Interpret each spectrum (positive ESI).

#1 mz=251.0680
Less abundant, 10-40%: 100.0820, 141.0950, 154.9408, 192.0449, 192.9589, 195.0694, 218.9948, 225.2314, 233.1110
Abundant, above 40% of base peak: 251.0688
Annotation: Best ion formula, uncertain: C14H12NaO3+. Possibly formed in the source. RT 459 s.

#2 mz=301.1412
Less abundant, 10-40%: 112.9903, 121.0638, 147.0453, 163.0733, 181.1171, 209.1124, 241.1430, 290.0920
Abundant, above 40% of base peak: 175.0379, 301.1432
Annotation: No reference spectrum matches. Formula: undetermined. RT 463 s.

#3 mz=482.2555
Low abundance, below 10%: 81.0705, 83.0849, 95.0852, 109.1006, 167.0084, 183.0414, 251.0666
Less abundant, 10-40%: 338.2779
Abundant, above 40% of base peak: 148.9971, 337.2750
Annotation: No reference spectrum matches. Formula: undetermined. Low-mass fragments fit 109.1006 C8H13+, 95.0852 C7H11+, 83.0849 C6H11+, 81.0705 C6H9+. RT 470 s.

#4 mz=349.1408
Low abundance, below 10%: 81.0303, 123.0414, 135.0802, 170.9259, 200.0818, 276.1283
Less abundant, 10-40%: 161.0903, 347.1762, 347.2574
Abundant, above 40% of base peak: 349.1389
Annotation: Best ion formula, uncertain: C18H17N6O2+. Possibly formed in the source. RT 474 s.

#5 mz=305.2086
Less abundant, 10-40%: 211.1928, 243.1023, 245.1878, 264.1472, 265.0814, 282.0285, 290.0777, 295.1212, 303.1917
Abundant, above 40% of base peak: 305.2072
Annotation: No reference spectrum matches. Formula: undetermined. Precursor loses C2H4O2 to 245.1878. RT 430 s.

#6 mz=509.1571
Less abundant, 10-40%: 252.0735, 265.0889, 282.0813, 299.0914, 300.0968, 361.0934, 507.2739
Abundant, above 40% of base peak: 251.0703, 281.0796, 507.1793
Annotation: Best ion formula, uncertain: C26H30KO8+. (p = 0.57). RT 461 s.
Peaks:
- m/z 299.0914 C17H15O5+
- m/z 251.0703 C16H11O3+

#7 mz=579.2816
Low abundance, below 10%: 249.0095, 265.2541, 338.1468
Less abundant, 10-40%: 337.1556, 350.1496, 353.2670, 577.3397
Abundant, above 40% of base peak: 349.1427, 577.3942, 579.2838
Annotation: Best ion formula, uncertain: C25H48NaO11S+. This scan alone may not settle the call. RT 432 s.

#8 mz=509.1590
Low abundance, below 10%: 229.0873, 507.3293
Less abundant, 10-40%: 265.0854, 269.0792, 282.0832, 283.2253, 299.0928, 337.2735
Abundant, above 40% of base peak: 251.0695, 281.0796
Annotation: Best ion formula, uncertain: C29H26NaO7+. This scan alone may not settle the call. (p = 0.66). RT 431 s.
Peaks:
- m/z 281.0796 C17H13O4+
- m/z 269.0792 C14H14NaO4+
- m/z 265.0854 C17H13O3+
- m/z 251.0695 C16H11O3+

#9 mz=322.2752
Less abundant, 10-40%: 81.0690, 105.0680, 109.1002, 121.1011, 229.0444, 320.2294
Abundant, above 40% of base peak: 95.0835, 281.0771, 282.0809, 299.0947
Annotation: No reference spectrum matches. Formula: undetermined. Low-mass fragments fit 121.1011 C9H13+. RT 454 s.

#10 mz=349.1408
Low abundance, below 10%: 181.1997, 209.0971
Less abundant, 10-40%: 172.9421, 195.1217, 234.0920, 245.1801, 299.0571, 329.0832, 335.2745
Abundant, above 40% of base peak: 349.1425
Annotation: Best ion formula, uncertain: C20H22NaO4+. This scan alone may not settle the call. RT 427 s.

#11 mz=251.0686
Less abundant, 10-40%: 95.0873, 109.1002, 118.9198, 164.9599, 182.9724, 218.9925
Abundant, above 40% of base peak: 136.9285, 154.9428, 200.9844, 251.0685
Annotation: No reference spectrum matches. Formula: undetermined. RT 454 s.

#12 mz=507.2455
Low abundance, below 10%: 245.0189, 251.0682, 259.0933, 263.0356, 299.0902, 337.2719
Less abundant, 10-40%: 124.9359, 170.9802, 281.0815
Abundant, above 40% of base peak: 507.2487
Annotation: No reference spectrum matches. Formula: undetermined. RT 471 s.

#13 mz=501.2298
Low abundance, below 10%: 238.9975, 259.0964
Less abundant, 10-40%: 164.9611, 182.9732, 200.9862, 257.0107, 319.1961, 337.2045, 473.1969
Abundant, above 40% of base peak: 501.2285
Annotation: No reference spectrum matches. Formula: undetermined. Precursor loses C2H4 to 473.1969. RT 472 s.

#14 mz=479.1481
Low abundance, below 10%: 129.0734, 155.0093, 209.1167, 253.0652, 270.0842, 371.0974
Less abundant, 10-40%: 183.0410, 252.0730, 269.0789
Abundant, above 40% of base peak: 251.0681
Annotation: Best ion formula, uncertain: C28H24NaO6+. This scan alone may not settle the call. (p = 0.81). RT 429 s.
Peaks:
- m/z 269.0789 C14H14NaO4+
- m/z 251.0681 C14H12NaO3+
- m/z 183.0410 C10H8NaO2+

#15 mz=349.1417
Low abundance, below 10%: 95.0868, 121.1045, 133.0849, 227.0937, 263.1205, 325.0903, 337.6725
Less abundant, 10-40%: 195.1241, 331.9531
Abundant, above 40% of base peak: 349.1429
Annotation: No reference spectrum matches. Formula: undetermined. RT 430 s.

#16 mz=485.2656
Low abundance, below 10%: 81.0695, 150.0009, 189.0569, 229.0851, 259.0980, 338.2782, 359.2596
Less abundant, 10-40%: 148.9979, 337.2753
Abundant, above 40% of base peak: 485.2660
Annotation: [M+Na]+ of C23H43O7P; a weak lead is CCCCCC=CCC=CCCCCCCCC(=O)OCC(O)COP(=O)(O)OCC or something close to it. Class: Glycerophospholipids. (p = 0.52). RT 465 s.
Chance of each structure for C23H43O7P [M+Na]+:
- CCCCCC=CCC=CCCCCCCCC(=O)OCC(O)COP(=O)(O)OCC: 0.35
- CCCCCC=CCC=CCCCCCCCC(=O)OCC(O)COP(=O)(OC)OC (in silico): 0.07
- other: 0.58
Peaks:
- m/z 485.2660 C23H43NaO7P+ (precursor)
- m/z 229.0851 C14H13O3+
- m/z 148.9979 C2H7NaO4P+
- m/z 81.0695 C6H9+

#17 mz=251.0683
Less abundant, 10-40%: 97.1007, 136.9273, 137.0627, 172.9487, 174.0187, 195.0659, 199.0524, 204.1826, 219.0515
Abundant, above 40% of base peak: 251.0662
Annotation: Ion formula C14H12NaO3+; adduct and structure open. This ion alone may not settle the call. Much of the strong signal is not assigned to this ion. RT 456 s.

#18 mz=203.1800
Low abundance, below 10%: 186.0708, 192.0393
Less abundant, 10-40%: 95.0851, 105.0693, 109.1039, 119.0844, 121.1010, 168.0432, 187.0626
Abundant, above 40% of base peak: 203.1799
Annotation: Ion formula C15H23+; adduct and structure open. RT 432 s.

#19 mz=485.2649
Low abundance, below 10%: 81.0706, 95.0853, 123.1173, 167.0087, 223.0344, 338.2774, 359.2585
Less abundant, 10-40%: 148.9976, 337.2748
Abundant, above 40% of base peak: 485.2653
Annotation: [M+Na]+ of C23H43O7P; a weak lead is CCCCCC=CCC=CCCCCCCCC(=O)OCC(O)COP(=O)(O)OCC or something close to it. Class: Glycerophospholipids. (p = 0.52). RT 468 s.
Chance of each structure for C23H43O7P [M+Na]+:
- CCCCCC=CCC=CCCCCCCCC(=O)OCC(O)COP(=O)(O)OCC: 0.35
- CCCCCC=CCC=CCCCCCCCC(=O)OCC(O)COP(=O)(OC)OC (in silico): 0.07
- other: 0.58
Peaks:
- m/z 485.2653 C23H43NaO7P+ (precursor)
- m/z 337.2748 C21H37O3+
- m/z 223.0344 C5H13NaO6P+
- m/z 167.0087 C2H9NaO5P+
- m/z 148.9976 C2H7NaO4P+
- m/z 123.1173 C9H15+
- m/z 95.0853 C7H11+
- m/z 81.0706 C6H9+

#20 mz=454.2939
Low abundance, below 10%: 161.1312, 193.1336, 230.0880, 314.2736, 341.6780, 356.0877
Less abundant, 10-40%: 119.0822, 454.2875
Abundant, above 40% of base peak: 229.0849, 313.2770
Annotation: Best ion formula, uncertain: C21H45NO7P+. This scan alone may not settle the call. RT 429 s.

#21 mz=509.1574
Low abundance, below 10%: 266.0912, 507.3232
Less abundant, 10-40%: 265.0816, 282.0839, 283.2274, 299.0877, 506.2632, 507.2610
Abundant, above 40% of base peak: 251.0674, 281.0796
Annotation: Likely metal adduct ion. (p = 0.57). RT 432 s.

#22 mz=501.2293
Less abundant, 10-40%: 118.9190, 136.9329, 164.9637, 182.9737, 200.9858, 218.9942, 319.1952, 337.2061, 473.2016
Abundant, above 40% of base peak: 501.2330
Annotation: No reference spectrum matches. Formula: undetermined. RT 469 s.

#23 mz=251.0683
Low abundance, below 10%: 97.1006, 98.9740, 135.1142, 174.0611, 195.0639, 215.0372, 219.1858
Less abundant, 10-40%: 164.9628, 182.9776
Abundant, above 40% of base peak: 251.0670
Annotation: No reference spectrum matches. Formula: undetermined. Low-mass fragments fit 97.1006 C7H13+. RT 460 s.

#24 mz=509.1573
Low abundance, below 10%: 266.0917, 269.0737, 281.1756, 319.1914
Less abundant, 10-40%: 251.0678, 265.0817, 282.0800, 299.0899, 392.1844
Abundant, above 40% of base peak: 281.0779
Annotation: Likely metal adduct ion. (p = 0.57). RT 447 s.

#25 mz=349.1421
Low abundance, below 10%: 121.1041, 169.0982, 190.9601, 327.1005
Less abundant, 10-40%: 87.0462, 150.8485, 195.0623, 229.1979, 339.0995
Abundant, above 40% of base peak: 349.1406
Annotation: Best ion formula, uncertain: C20H22NaO4+. This scan alone may not settle the call. RT 465 s.

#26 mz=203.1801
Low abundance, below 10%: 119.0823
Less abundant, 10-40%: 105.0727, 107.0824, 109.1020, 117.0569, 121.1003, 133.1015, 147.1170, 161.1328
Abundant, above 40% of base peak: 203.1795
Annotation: Ion formula C15H23+; adduct and structure open. RT 431 s.

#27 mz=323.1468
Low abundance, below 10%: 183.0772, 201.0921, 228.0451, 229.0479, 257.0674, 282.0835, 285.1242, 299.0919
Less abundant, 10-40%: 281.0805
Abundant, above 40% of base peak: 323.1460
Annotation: Best ion formula, uncertain: C15H24NaO6+. The call may need more than this one scan. RT 462 s.

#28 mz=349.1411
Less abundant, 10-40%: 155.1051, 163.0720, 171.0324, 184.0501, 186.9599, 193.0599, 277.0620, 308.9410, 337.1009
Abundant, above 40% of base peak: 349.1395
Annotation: Ion formula C20H22NaO4+; adduct and structure open. This ion alone may not settle the call. RT 477 s.

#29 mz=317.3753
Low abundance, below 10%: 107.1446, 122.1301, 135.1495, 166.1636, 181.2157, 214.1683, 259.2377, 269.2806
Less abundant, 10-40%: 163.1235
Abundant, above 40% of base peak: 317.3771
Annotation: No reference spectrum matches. Formula: undetermined. RT 451 s.

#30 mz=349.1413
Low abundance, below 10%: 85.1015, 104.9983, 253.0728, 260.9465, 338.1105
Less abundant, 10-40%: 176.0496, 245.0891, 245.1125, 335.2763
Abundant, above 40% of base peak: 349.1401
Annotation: Best ion formula, uncertain: C20H22NaO4+. This scan alone may not settle the call. RT 429 s.

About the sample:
Source: Citrus sinensis
Acquired on: maXis 4G
Preparation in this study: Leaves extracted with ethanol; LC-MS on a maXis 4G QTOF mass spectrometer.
Method: maXis 4G LC-MS
Material: leaf
Extract: ethanol
Title: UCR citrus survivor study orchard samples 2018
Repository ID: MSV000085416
